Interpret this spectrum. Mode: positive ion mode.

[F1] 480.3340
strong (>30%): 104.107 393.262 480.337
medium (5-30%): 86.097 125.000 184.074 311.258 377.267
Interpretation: By mass alone: 104.107 C5H14NO+, 86.097 C5H12N+. Often a marker: 104.107 (choline); isomers are possible. No formula scored well. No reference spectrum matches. It comes off at 8.9 min.

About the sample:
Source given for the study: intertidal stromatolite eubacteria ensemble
Acquired on: Q Exactive
Preparation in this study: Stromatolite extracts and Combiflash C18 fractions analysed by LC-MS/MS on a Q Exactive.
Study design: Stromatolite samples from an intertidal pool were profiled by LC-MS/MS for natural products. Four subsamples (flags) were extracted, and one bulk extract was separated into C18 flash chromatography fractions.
Flag: 7
Material: stromatolite
Setting: intertidal pool
Project: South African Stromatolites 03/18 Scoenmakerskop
